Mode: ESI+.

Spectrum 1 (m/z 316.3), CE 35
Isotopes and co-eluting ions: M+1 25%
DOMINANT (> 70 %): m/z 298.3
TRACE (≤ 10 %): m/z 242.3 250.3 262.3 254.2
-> Tentative composition C18H38NO3+. This scan alone may not settle the call. It comes off at 33.8 min.

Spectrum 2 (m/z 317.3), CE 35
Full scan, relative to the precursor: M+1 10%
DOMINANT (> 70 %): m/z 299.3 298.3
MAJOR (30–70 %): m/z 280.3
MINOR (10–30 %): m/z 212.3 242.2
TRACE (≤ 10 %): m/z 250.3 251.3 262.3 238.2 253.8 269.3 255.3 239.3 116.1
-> Tentative composition C18H38NO3+. What was isolated is the M+1 isotope of that ion. It comes off at 33.7 min.

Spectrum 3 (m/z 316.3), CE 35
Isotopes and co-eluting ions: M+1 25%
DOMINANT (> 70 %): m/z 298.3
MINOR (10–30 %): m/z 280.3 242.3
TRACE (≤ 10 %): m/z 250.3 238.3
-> Tentative composition C18H38NO3+. It comes off at 33.7 min.

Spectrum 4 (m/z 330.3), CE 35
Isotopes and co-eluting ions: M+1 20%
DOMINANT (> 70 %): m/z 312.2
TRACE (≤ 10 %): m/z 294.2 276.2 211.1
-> Tentative composition C18H36NO4+. This scan alone may not settle the call. It comes off at 33.8 min.

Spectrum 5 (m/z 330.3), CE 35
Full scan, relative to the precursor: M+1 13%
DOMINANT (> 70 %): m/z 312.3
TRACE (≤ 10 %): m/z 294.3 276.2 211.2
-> Tentative composition C18H36NO4+. This scan alone may not settle the call. It comes off at 33.7 min.

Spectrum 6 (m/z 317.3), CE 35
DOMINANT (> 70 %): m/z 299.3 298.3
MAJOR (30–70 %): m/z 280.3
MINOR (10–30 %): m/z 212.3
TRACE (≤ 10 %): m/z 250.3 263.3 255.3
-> Tentative composition C18H38NO3+. What was isolated is the M+1 isotope of that ion. It comes off at 33.8 min.

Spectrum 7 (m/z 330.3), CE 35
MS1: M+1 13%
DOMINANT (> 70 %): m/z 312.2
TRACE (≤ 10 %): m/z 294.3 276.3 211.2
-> Ion formula C18H36NO4+; adduct and structure open. This scan alone may not settle the call. It comes off at 33.7 min.

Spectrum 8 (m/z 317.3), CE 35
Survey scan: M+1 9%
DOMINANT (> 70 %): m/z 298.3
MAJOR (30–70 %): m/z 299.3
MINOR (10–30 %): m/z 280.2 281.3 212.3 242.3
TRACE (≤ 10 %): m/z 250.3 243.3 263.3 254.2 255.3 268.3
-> Tentative composition C18H38NO3+. What was isolated is the M+1 isotope of that ion. It comes off at 33.7 min.

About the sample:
Listed for the study as a whole: Allium tuberosum, Allium fistulosum x Allium tuberosum, Allium fistulosum, blank sample
Acquired on: LTQ-FT (Thermo Fisher Scientific)
Run details: tissue: leaf; organism: Allium fistulosum x Allium tuberosum; cultivar: Nakamidori
Study: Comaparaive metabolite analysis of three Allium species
